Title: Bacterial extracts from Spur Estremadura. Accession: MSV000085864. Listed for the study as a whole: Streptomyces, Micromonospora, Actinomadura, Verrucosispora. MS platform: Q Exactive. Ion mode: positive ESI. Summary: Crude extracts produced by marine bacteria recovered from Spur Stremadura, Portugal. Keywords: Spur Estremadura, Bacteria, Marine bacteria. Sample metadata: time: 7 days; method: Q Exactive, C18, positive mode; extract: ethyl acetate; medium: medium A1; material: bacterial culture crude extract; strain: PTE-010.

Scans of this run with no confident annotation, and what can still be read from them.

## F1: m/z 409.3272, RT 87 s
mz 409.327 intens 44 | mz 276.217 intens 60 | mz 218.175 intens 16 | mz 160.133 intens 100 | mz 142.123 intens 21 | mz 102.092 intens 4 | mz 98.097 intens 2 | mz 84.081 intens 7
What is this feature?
Best ion formula, uncertain: C20H45N2O6+. This scan alone may not settle the call. Confidence 0.72.
Fragment ions: 84.081 C5H10N+; 142.123 C8H16NO+; 160.133 C8H18NO2+; 218.175 C11H24NO3+; 276.217 C14H30NO4+; 409.327 precursor

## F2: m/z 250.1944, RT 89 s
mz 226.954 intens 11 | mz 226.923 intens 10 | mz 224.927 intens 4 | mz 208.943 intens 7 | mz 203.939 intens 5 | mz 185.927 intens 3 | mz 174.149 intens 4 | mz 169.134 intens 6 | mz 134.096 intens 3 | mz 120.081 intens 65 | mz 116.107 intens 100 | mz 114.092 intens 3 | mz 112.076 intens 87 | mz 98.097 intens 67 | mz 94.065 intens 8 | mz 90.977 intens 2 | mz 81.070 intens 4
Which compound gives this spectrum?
Tentative formulas, best first: C11H28N3OS+ (score 0.26, explains 66%). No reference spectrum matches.

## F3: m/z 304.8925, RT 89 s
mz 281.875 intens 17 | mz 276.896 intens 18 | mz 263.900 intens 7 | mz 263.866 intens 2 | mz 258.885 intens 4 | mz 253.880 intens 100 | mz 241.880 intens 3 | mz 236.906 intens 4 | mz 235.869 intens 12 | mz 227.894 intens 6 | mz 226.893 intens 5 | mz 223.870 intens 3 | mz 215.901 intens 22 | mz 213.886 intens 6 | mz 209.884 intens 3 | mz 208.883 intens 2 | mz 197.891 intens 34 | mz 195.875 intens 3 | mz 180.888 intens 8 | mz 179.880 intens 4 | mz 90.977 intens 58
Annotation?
Likely inorganic or metal-containing ion. Confidence 0.80.
